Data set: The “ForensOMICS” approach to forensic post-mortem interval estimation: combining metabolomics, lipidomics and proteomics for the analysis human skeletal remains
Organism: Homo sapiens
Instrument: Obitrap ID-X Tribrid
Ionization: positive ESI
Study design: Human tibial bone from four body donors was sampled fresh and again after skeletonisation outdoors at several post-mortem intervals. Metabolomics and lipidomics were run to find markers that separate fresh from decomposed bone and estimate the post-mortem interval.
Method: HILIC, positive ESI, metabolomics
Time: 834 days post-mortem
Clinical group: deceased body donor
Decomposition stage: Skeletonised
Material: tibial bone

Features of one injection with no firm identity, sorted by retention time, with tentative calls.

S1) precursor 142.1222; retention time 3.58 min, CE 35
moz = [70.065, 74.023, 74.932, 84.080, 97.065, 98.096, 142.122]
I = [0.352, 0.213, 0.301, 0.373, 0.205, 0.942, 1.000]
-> Ion C8H16NO+, likely [M+H]+ of C8H15NO; structure open.
Fragment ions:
  70.065: C4H8N+ loss of C4H8O
  84.080: C5H10N+ loss of C3H6O
  97.065: C6H9O+ loss of C2H7N
  98.096: C6H12N+ loss of C2H4O
  142.122: precursor
Possible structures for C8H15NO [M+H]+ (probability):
  1-piperidin-1-ylpropan-2-one, CC(=O)CN1CCCCC1 20%
  3-(1-Pyrrolidinyl)-2-butanone, CC(=O)C(C)N1CCCC1 4%
  something else 76%

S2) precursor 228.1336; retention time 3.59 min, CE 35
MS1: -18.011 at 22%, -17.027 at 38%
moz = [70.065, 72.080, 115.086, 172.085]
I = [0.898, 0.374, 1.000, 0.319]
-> Ion formula probably C10H18N3O3+.
Fragment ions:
  70.065: C4H8N+
  72.080: C4H10N+
  115.086: C5H11N2O+

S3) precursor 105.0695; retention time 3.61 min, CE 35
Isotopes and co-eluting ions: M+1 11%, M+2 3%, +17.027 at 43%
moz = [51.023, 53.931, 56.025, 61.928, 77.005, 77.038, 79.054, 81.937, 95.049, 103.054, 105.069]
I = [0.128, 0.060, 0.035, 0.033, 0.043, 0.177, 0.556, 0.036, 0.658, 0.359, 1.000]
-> Composition C8H9+; not identified further.

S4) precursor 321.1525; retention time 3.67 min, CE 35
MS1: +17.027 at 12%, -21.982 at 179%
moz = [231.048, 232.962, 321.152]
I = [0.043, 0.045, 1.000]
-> Composition C13H22N4NaO4+; not identified further. This ion alone may not settle the call.

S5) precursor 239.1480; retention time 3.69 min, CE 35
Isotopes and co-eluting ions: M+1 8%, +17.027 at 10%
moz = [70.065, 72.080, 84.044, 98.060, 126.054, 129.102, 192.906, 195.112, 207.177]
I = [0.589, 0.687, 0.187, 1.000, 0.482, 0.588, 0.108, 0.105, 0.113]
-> Formula: undetermined. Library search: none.

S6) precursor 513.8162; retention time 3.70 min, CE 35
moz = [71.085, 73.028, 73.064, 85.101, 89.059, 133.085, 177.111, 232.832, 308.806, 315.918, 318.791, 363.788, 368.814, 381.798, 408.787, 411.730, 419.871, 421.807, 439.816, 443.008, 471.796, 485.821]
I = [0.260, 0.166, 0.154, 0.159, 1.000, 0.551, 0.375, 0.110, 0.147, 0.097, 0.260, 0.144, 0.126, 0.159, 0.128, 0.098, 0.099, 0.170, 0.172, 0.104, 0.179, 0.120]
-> Reads as inorganic or metal-containing ion. The spectrum may be mixed.

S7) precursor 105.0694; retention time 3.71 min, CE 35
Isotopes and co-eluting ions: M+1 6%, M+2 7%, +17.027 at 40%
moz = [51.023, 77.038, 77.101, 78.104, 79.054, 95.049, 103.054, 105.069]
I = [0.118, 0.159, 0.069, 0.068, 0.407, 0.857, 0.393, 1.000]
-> Composition C8H9+; not identified further.

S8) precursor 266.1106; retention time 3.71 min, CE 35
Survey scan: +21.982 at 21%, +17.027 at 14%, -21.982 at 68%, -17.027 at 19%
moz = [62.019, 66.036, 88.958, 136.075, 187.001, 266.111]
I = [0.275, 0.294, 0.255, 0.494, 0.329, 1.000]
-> Composition C10H17N3NaO4+; not identified further. This ion alone may not settle the call.

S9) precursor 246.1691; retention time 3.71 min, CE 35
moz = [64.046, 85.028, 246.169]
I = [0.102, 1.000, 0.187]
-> Composition C12H24NO4+; not identified further. This scan alone may not settle the call.
Fragment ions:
  85.028: C4H5O2+
  246.169: precursor

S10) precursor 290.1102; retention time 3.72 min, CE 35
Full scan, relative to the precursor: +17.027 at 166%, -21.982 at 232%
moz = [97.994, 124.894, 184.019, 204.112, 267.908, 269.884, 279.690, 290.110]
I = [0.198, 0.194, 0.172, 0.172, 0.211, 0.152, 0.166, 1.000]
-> Ion formula probably C12H17N3NaO4+. This ion alone may not settle the call.

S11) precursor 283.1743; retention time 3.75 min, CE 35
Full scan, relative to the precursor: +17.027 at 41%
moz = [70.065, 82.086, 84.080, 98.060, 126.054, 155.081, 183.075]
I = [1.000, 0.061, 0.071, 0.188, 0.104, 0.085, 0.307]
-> Formula: undetermined. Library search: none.

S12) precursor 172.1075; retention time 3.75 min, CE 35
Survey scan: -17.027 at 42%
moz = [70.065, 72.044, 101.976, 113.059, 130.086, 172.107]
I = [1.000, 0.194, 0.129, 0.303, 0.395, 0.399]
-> Ion C7H14N3O2+, likely [M+H]+ of C7H13N3O2; structure open.
Fragment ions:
  70.065: C4H8N+
  72.044: C3H6NO+
  113.059: C6H9O2+ loss of CH5N3
  130.086: C6H12NO2+ loss of CH2N2
  172.107: precursor
Possible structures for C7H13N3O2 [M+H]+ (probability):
  methyl (2S)-1-carbamimidoylpyrrolidine-2-carboxylate, COC(=O)C1CCCN1C(=N)N 6%
  2-(1-carbamimidoylpyrrolidin-2-yl)acetic acid, N=C(N)N1CCCC1CC(=O)O 5%
  2-(4,5-dioxohexyl)guanidine, CC(=O)C(=O)CCCNC(=N)N 3%
  something else 86%

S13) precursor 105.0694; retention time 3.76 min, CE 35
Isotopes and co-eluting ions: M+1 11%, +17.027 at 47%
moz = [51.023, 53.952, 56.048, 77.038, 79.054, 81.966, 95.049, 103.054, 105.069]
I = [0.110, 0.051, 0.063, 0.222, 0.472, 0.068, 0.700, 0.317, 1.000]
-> Composition C8H9+; not identified further.

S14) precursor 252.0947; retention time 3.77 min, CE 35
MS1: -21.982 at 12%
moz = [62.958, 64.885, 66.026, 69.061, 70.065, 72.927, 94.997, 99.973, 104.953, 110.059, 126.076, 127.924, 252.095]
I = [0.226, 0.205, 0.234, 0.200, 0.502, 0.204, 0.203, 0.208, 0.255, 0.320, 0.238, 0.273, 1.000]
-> Composition C9H15N3NaO4+; not identified further. This ion alone may not settle the call.

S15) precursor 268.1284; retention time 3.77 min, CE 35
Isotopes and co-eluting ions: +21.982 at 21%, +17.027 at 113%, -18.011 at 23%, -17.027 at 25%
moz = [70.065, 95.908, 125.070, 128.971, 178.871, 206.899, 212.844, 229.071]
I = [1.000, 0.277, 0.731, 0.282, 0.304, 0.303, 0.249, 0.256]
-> Ion formula probably C12H18N3O4+.
Fragment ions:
  70.065: C4H8N+
  125.070: C6H9N2O+

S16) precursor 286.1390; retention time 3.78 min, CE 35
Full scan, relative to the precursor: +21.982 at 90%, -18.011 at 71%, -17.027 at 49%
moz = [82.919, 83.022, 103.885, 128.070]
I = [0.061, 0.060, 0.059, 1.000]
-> Ion formula probably C12H20N3O5+.
Fragment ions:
  128.070: C6H10NO2+

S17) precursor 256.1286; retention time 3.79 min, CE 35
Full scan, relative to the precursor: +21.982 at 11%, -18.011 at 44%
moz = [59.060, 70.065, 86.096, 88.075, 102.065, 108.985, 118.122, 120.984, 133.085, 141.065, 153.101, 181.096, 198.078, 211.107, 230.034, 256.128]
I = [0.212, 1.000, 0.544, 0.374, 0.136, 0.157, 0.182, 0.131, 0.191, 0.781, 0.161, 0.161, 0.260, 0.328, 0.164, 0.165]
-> Ion C11H18N3O4+, likely [M+H]+ of C11H17N3O4; structure open.
Fragment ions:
  59.060: C2H7N2+
  70.065: C4H8N+
  86.096: C5H12N+
  88.075: C4H10NO+
  102.065: C3H8N3O+
  133.085: C6H13O3+
  141.065: C6H9N2O2+
  153.101: C8H13N2O+
  181.096: C9H13N2O2+ loss of C2H5NO2
  211.107: C10H15N2O3+ loss of CH3NO
  256.128: precursor

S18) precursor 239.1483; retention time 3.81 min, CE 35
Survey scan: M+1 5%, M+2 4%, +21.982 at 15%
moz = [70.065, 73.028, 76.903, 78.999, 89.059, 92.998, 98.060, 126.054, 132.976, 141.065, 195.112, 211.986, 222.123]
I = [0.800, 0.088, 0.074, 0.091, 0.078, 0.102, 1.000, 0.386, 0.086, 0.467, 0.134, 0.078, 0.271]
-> Formula: undetermined. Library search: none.

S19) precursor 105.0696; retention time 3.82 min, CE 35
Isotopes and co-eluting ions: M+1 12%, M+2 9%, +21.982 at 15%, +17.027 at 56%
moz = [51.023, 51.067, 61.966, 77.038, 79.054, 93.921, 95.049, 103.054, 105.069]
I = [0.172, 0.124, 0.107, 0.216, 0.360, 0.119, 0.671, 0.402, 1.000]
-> Composition C8H9+; not identified further.
